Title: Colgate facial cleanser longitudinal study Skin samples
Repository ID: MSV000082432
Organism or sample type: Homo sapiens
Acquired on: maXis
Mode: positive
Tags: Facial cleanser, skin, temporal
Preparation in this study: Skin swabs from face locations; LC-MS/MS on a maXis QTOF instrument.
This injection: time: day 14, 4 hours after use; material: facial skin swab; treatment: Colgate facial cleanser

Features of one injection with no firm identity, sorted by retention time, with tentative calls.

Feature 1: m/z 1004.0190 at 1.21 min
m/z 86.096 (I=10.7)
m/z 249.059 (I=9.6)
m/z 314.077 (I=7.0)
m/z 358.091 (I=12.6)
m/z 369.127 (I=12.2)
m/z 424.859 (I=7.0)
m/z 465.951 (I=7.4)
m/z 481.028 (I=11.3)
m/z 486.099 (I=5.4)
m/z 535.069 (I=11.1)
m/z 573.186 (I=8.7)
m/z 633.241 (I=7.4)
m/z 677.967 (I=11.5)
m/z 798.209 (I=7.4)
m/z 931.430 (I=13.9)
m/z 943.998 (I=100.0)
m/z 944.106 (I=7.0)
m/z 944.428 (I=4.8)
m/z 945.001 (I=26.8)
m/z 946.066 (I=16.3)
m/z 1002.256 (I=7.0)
Losses from the precursor: C2H4O2 to 943.998. Fragments with one fitting formula: 86.096 C5H12N+.

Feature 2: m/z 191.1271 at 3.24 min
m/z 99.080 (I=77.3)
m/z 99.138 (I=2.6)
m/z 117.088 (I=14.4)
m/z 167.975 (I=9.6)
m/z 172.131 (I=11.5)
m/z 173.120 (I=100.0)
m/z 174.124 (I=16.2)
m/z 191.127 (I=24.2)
Ion formula probably C9H19O4+. Another ion of the same compound would help confirm this.

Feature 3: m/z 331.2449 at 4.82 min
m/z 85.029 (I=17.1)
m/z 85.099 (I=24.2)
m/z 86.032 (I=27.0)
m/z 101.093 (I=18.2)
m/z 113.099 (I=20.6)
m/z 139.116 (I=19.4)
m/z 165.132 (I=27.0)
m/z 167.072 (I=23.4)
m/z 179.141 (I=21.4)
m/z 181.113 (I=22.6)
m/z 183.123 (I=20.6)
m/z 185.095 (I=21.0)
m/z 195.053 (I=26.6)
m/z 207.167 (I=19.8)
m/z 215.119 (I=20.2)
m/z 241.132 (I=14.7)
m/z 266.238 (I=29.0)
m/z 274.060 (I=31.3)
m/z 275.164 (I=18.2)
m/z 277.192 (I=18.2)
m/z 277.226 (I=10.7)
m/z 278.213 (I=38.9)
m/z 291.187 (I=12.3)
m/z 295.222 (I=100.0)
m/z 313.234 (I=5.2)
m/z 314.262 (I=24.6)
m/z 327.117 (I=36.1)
Losses from the precursor: 2 H2O to 295.222. Fragments with one fitting formula: 85.029 C4H5O2+.

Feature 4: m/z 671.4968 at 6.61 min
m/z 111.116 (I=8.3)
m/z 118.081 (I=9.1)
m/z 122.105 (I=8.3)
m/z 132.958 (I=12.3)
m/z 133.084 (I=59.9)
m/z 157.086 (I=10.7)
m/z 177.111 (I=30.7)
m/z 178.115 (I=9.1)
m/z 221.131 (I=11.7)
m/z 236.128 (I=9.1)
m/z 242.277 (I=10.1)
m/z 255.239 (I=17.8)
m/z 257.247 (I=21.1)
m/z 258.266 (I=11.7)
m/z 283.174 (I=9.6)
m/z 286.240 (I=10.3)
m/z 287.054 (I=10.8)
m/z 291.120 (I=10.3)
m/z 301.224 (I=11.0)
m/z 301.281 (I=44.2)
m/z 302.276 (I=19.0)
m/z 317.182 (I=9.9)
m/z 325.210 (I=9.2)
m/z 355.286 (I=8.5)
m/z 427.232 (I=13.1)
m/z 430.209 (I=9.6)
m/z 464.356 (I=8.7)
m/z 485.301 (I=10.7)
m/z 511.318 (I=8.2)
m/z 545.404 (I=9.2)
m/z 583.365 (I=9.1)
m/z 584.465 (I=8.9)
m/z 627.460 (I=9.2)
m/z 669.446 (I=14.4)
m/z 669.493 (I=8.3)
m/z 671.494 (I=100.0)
Ion formula probably C34H71O12+. A better scan would help confirm this. Some main peaks are unassigned, so the spectrum may be mixed.
